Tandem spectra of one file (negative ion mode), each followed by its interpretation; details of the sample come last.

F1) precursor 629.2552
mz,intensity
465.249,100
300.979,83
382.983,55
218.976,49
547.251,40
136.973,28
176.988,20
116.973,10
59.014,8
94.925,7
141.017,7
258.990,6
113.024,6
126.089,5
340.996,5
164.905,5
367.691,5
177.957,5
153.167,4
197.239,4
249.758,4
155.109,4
Not annotated.

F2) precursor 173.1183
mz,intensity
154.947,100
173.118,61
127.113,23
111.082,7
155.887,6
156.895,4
Best ion formula, uncertain: C9H17O3-.

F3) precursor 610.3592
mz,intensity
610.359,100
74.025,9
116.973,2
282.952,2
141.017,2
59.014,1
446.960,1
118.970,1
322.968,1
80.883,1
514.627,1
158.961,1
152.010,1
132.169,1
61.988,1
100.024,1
Ion C32H52NO10-, likely [M-H]- of C32H53NO10; structure open.
Ranked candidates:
- 38% CC(CCC(=O)NCC(=O)O)C1CCC2C3CCC4CC(OC5OC(CO)C(O)C(O)C5O)CCC4(C)C3CC(O)C12C as [M-H]-
- 4% CC(CCC(=O)NCC(=O)O)C1CCC2C3C(O)CC4CC(OC5OC(CO)C(O)C(O)C5O)CCC4(C)C3CCC12C as [M-H]- (in silico)
- 4% Repromicin, CCC1OC(=O)CC(O)C(C)C(OC2OC(C)CC(N(C)C)C2O)C(CC=O)CC(C)C(=O)C=CC(C)=CC1C as [M+HCOO]-
- 54% other
Peak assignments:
- 610.359 C32H52NO10- (precursor)
- 74.025 C2H4NO2-
- 59.014 C2H3O2-

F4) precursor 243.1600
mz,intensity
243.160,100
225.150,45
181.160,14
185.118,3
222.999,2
Likely Brassylic acid, O=C(O)CCCCCCCCCCCC(=O)O or a close isomer (C13H24O4, [M-H]-).
Ranked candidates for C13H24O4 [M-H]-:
- 85% Brassylic acid, O=C(O)CCCCCCCCCCCC(=O)O
- 15% other
Peak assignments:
- 243.160 C13H23O4- (precursor)
- 225.150 C13H21O3-
- 185.118 C10H17O3-
- 181.160 C12H21O-

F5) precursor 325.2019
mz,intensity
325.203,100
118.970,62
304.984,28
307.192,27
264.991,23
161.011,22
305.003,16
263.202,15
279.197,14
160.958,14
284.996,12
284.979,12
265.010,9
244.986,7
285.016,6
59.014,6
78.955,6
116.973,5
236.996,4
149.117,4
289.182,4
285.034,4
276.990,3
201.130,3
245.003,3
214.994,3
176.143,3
Best ion formula, uncertain: C18H29O5-.

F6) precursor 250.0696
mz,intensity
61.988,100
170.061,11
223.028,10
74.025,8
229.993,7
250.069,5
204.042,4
Tentative formulas, best first: C5H17NO8P- 0.22.

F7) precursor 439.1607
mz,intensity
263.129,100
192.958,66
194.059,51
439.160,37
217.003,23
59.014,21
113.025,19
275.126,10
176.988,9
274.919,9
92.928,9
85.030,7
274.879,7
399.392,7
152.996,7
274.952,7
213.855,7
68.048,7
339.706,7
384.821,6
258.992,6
Ion C21H27O10-, likely [M-H]- of C21H28O10; structure open.
Ranked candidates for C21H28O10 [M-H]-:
- 12% CC(C)C(=O)OCc1ccc(OC2OC(C(=O)O)C(O)C(O)C2O)c(C(=O)C(C)C)c1
- 88% other
Peak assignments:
- 439.160 C21H27O10- (precursor)
- 263.129 C15H19O4-
- 194.059 C10H10O4-•
- 176.988 CH5O10-
- 113.025 C5H5O3-
- 85.030 C4H5O2-
- 59.014 C2H3O2-

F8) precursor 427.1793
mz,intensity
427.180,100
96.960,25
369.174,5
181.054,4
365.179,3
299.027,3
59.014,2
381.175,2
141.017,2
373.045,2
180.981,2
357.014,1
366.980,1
Best ion formula, uncertain: C21H31O7S-.
Peak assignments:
- 427.180 C21H31O7S- (precursor)
- 381.175 C20H29O5S-
- 369.174 C19H29O5S-
- 365.179 C20H29O4S-
- 181.054 C6H13O4S-
- 180.981 C4H5O6S-
- 96.960 HO4S-
- 59.014 C2H3O2-

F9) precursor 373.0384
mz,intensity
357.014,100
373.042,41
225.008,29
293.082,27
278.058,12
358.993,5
Best ion formula, uncertain: C18H13O7S-.

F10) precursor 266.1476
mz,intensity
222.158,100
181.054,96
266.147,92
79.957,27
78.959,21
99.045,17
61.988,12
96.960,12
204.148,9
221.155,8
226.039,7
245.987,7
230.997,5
Mass differences fit CO2 to 222.158.

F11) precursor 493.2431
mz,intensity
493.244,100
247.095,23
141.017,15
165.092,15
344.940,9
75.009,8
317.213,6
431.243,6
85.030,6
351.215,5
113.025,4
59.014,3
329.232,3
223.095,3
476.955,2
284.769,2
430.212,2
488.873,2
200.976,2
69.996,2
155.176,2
Best ion formula, uncertain: C26H37O9-. Another ion of the same compound would help confirm this.

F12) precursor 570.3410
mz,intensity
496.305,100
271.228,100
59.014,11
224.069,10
Tentatively the lipid LPC 16:0;O (C24H50NO8P, [M+CH3COO]-).
Peak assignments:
- 496.305 C23H47NO8P-
- 271.228 C16H31O3-
- 224.069 C7H15NO5P-
- 59.014 C2H3O2-

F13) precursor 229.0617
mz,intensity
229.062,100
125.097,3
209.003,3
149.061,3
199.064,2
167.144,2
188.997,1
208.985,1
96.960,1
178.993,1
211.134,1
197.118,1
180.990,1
Best ion formula, uncertain: C12H9N2O3-.

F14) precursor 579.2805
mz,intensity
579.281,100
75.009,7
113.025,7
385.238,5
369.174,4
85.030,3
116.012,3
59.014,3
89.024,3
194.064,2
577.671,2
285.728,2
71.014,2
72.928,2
Ion C30H43O11-, likely [M-H]- of C30H44O11; structure open.
Peak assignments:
- 579.281 C30H43O11- (precursor)
- 385.238 C24H33O4-
- 113.025 C5H5O3-
- 89.024 C3H5O3-
- 85.030 C4H5O2-
- 75.009 C2H3O3-
- 71.014 C3H3O2-
- 59.014 C2H3O2-

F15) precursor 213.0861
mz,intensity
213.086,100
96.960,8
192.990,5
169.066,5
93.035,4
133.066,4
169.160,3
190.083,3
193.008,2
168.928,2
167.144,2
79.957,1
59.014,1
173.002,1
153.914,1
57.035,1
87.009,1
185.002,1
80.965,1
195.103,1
Unknown.

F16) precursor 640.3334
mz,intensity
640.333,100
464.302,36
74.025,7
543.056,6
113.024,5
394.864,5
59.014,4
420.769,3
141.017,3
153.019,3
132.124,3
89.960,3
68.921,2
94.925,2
Ion C32H50NO12-, likely [M-H]- of C32H51NO12; structure open. Likely class: Steroids and steroid derivatives.
Ranked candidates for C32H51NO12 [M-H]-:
- 35% CC(CCC(=O)NCC(=O)O)C1CCC2C3CCC4CC(OC5OC(C(=O)O)C(O)C(O)C5O)CC(O)C4(C)C3CC(O)C12C
- 18% CC(CCC(=O)NCC(=O)O)C1CCC2C3C(O)CC4CC(OC5OC(C(=O)O)C(O)C(O)C5O)CCC4(C)C3CC(O)C12C
- 47% other
Peak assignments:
- 640.333 C32H50NO12- (precursor)
- 464.302 C26H42NO6-
- 153.019 C7H5O4-
- 113.024 C5H5O3-
- 74.025 C2H4NO2-
- 59.014 C2H3O2-
